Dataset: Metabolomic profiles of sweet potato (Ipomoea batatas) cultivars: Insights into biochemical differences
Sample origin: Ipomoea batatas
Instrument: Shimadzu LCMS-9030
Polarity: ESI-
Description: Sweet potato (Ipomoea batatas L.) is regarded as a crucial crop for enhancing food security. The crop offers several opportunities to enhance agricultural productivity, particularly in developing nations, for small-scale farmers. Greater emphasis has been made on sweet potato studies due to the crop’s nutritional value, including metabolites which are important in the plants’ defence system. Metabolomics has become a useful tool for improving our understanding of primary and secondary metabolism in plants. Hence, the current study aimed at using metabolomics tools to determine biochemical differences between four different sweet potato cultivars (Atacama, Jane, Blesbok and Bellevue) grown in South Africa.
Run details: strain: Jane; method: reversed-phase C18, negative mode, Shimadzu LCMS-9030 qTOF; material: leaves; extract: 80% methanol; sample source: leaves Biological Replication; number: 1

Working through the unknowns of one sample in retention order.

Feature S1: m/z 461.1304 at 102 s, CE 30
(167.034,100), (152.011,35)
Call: Ion C19H25O13-, likely [M-H]- of C19H26O13; structure open. Confidence 0.73.
Peaks: 167.034 = C8H7O4-; 152.011 = C7H4O4-•

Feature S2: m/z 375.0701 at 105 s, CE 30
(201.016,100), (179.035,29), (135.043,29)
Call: [M+Na-2H]- of C16H18O9; probably Chlorogenic Acid, O=C(C=Cc1ccc(O)c(O)c1)OC1CC(O)(C(=O)O)CC(O)C1O or a near isomer. Class: Cinnamic acids and derivatives. This ion alone may not settle the call. Confidence 0.78.
Peaks: 201.016 = C9H6NaO4-; 179.035 = C9H7O4-; 135.043 = C6H8NaO2-

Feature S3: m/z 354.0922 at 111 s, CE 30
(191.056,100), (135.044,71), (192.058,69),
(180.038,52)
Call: [M-H]- of C16H18O9, probably Chlorogenic Acid, O=C(C=Cc1ccc(O)c(O)c1)OC1CC(O)(C(=O)O)CC(O)C1O. Class: Cinnamic acids and derivatives. What was isolated is the M+1 isotope of that ion. Confidence 0.80.

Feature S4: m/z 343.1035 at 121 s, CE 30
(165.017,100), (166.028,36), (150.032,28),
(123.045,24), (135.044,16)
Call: Tentative composition C15H19O9-. This scan alone may not settle the call.

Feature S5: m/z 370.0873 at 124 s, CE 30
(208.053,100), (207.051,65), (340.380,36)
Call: Composition C18H16N3O4S-; not identified further. Much of the strong signal is not assigned to this ion.

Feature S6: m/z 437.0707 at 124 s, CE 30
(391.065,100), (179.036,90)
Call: Tentative composition C17H18NaO12-. This ion alone may not settle the call. Confidence 0.63.
Peaks: 391.065 = C16H16NaO10- loss of CH2O2

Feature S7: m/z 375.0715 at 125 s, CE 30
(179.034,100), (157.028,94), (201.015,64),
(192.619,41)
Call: [M+Na-2H]- of C16H18O9, probably Chlorogenic Acid, O=C(C=Cc1ccc(O)c(O)c1)OC1CC(O)(C(=O)O)CC(O)C1O. Class: Cinnamic acids and derivatives. This ion alone may not settle the call. Confidence 0.78.
Peaks: 179.034 = C9H7O4- caffeate; 157.028 = C8H6NaO2-

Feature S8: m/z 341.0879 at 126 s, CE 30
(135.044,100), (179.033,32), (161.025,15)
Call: [M-H]- of C15H18O9; probably Caffeic acid hexoside, O=C(C=Cc1ccc(O)c(O)c1)OC1OC(CO)C(O)C(O)C1O or a near isomer. Confidence 0.81.
Peaks: 161.025 = C9H5O3-; 135.044 = C8H7O2-
Candidates for C15H18O9 [M-H]-, with the chance of each: Caffeic acid hexoside, O=C(C=Cc1ccc(O)c(O)c1)OC1OC(CO)C(O)C(O)C1O, p=0.13; O=C(C=Cc1ccc(O)c(O)c1)OC1C(O)C(O)C(O)C(O)C1O, p=0.05; O=CC(OC(=O)C=Cc1ccc(O)c(O)c1)C(O)C(O)C(O)CO, p=0.05; Glucocaffeic acid, O=C(O)C=Cc1ccc(OC2OC(CO)C(O)C(O)C2O)c(O)c1, p=0.04; Caffeic acid 3-glucoside, O=C(O)C=Cc1ccc(O)c(OC2OC(CO)C(O)C(O)C2O)c1, p=0.03; other, p=0.70

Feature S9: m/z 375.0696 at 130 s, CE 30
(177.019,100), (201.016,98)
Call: Tentatively Cryptochlorogenic acid, O=C(C=Cc1ccc(O)c(O)c1)OC1C(O)CC(O)(C(=O)O)CC1O (C16H18O9, [M+Na-2H]-). Class: Organooxygen compounds. This ion alone may not settle the call. Confidence 0.54.
Peaks: 201.016 = C9H6NaO4-; 177.019 = C9H5O4-

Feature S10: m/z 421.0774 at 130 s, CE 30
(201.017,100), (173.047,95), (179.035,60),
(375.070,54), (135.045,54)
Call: Tentative composition C17H18NaO11-. This ion alone may not settle the call. Confidence 0.61.
Peaks: 375.070 = C16H16NaO9- loss of CH2O2; 201.017 = C9H6NaO4-; 179.035 = C9H7O4-; 135.045 = C8H7O2-

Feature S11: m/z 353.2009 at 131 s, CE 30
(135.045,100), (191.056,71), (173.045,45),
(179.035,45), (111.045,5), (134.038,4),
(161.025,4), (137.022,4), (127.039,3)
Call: Ranked ion formulas (unconfirmed): C16H33O6S- (score 0.89, explains 91%). Top candidate: [M-H]- of C16H34O6S. Assuming C16H33O6S-: main product ions: 191.056 C7H11O6-, 173.045 C7H9O5-, 135.045 C8H7O2-, 111.045 C6H7O2-. The spectrum may be mixed.

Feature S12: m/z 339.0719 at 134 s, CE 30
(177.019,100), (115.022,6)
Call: [M-H]- of C15H16O9; a weak lead is Esculin, O=c1ccc2cc(OC3OC(CO)C(O)C(O)C3O)c(O)cc2o1 or something close to it. Class: Coumarins and derivatives. This scan alone may not settle the call. Confidence 0.51.
Peaks: 177.019 = C9H5O4-
Candidates for C15H16O9 [M-H]-, with the chance of each: Esculin, O=c1ccc2cc(OC3OC(CO)C(O)C(O)C3O)c(O)cc2o1, p=0.44; Daphnin, O=c1ccc2ccc(OC3OC(CO)C(O)C(O)C3O)c(O)c2o1, p=0.05; O=c1ccc2c(O)cc(OC3OC(CO)C(O)C(O)C3O)cc2o1, p=0.05; other, p=0.46

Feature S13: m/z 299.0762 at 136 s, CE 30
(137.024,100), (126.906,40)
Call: Ion C13H15O8-, likely [M-H]- of C13H16O8; structure open. This scan alone may not settle the call. Confidence 0.76.
Peaks: 137.024 = C7H5O3-
Candidates for C13H16O8 [M-H]-, with the chance of each: glucosyl salicylate, O=C(OC1OC(CO)C(O)C(O)C1O)c1ccccc1O, p=0.10; O=C(O)c1cccc(OC2OC(CO)C(O)C(O)C2O)c1, p=0.03; 1-(4-Hydroxybenzoyl)glucose, O=C(OC1OC(CO)C(O)C(O)C1O)c1ccc(O)cc1, p=0.03; other, p=0.84

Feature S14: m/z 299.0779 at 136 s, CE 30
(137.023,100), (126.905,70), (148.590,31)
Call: Tentative composition C13H15O8-. This scan alone may not settle the call. Much of the strong signal is not assigned to this ion.

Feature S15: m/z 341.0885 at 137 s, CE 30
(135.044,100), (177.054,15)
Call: Ion C15H17O9-, likely [M-H]- of C15H18O9; structure open. This scan alone may not settle the call. Confidence 0.85.
Peaks: 135.044 = C8H7O2-
Candidates for C15H18O9 [M-H]-, with the chance of each: Caffeic acid hexoside, O=C(C=Cc1ccc(O)c(O)c1)OC1OC(CO)C(O)C(O)C1O, p=0.28; Caffeic acid 3-glucoside, O=C(O)C=Cc1ccc(O)c(OC2OC(CO)C(O)C(O)C2O)c1, p=0.07; O=C(O)C=Cc1cc(O)cc(OC2OC(CO)C(O)C(O)C2O)c1, p=0.03; Glucocaffeic acid, O=C(O)C=Cc1ccc(OC2OC(CO)C(O)C(O)C2O)c(O)c1, p=0.03; other, p=0.59

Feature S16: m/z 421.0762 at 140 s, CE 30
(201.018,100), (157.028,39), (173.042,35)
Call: Tentative composition C17H18NaO11-. This ion alone may not settle the call.

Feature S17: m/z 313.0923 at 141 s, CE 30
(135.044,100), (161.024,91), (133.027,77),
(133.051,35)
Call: Composition C14H17O8-; not identified further. This scan alone may not settle the call. Much of the strong signal is not assigned to this ion.

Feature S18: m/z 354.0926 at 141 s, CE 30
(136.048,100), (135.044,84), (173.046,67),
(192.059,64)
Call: Composition C16H17O9-; not identified further. What was isolated is the M+1 isotope of that ion.

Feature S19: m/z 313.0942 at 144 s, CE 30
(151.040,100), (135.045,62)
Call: Ion C14H17O8-, likely [M-H]- of C14H18O8; structure open. Confidence 0.92.
Peaks: 151.040 = C8H7O3-; 135.045 = C8H7O2-

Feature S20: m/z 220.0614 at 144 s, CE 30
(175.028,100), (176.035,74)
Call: Ion C11H10NO4-, likely [M-H]- of C11H11NO4; structure open. Confidence 0.89.
Peaks: 176.035 = C9H6NO3- loss of C2H4O; 175.028 = C9H5NO3-•

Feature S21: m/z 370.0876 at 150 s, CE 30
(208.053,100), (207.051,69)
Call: Ion C16H17O10-, likely [M-H]- of C16H18O10; structure open. What was isolated is the M+1 isotope of that ion. Confidence 0.87.

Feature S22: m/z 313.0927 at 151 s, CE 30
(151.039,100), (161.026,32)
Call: Ion C14H17O8-, likely [M-H]- of C14H18O8; structure open. This scan alone may not settle the call. Confidence 0.86.
Peaks: 151.039 = C8H7O3-

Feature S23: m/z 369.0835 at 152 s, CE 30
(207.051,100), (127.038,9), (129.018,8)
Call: Ion C16H17O10-, likely [M-H]- of C16H18O10; structure open. Confidence 1.00.
Peaks: 207.051 = C7H11O7-; 129.018 = C5H5O4-
Candidates for C16H18O10 [M-H]-, with the chance of each: O=C(C=Cc1ccc(O)c(O)c1)OC1CC(O)(C(=O)O)C(O)C(O)C1O, p=0.13; O=C(C=Cc1ccc(O)c(O)c1)OC1C(O)C(O)CC(O)(C(=O)O)C1O (in silico), p=0.06; other, p=0.81

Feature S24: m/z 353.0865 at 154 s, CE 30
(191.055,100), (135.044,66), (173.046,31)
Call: [M-H]- of C16H18O9: Chlorogenic Acid, O=C(C=Cc1ccc(O)c(O)c1)OC1CC(O)(C(=O)O)CC(O)C1O, or an isomer much like it. Confidence 0.94.
Peaks: 191.055 = C7H11O6-; 173.046 = C7H9O5-
Candidates for C16H18O9 [M-H]-, with the chance of each: Chlorogenic Acid, O=C(C=Cc1ccc(O)c(O)c1)OC1CC(O)(C(=O)O)CC(O)C1O, p=0.46; Cryptochlorogenic acid, O=C(C=Cc1ccc(O)c(O)c1)OC1C(O)CC(O)(C(=O)O)CC1O, p=0.12; other, p=0.42

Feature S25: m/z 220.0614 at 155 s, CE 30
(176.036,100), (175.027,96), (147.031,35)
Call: Ion C11H10NO4-, likely [M-H]- of C11H11NO4; structure open. Confidence 0.85.
Peaks: 176.036 = C9H6NO3- loss of C2H4O; 175.027 = C9H5NO3-•

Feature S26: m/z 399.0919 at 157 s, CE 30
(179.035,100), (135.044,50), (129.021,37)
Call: Tentative composition C17H19O11-. Confidence 0.85.
Peaks: 179.035 = C9H7O4-; 135.044 = C8H7O2-

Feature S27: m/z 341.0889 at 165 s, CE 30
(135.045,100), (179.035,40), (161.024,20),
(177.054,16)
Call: [M-H]- of C15H18O9; probably Caffeic acid hexoside, O=C(C=Cc1ccc(O)c(O)c1)OC1OC(CO)C(O)C(O)C1O or a near isomer. Confidence 0.81.
Peaks: 179.035 = C9H7O4-; 177.054 = C10H9O3-; 161.024 = C9H5O3-; 135.045 = C8H7O2-
Candidates for C15H18O9 [M-H]-, with the chance of each: Caffeic acid hexoside, O=C(C=Cc1ccc(O)c(O)c1)OC1OC(CO)C(O)C(O)C1O, p=0.13; O=C(C=Cc1ccc(O)c(O)c1)OC1C(O)C(O)C(O)C(O)C1O, p=0.05; O=CC(OC(=O)C=Cc1ccc(O)c(O)c1)C(O)C(O)C(O)CO, p=0.05; Glucocaffeic acid, O=C(O)C=Cc1ccc(OC2OC(CO)C(O)C(O)C2O)c(O)c1, p=0.04; Caffeic acid 3-glucoside, O=C(O)C=Cc1ccc(O)c(OC2OC(CO)C(O)C(O)C2O)c1, p=0.03; other, p=0.70

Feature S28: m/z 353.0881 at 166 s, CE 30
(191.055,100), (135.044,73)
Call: [M-H]- of C16H18O9, probably Chlorogenic Acid, O=C(C=Cc1ccc(O)c(O)c1)OC1CC(O)(C(=O)O)CC(O)C1O. Class: Cinnamic acids and derivatives. Confidence 0.84.
Peaks: 191.055 = C7H11O6- quinate; 135.044 = C8H7O2- (piece *C=Cc1ccc(O)c(O)c1)
Candidates for C16H18O9 [M-H]-, with the chance of each: Chlorogenic Acid, O=C(C=Cc1ccc(O)c(O)c1)OC1CC(O)(C(=O)O)CC(O)C1O, p=0.84; Cryptochlorogenic acid, O=C(C=Cc1ccc(O)c(O)c1)OC1C(O)CC(O)(C(=O)O)CC1O, p=0.04; other, p=0.12

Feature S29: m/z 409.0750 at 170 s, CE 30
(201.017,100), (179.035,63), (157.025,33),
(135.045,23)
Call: Tentative composition C16H18NaO11-. This ion alone may not settle the call. Confidence 0.51.
Peaks: 201.017 = C9H6NaO4-; 179.035 = C9H7O4-; 135.045 = C8H7O2-

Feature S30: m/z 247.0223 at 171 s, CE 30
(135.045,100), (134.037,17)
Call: Ion C10H8NaO6-, likely [M-H+HCOONa]- of C9H8O4; structure open. This ion alone may not settle the call. Confidence 0.88.
Peaks: 135.045 = C8H7O2-; 134.037 = C8H6O2-•
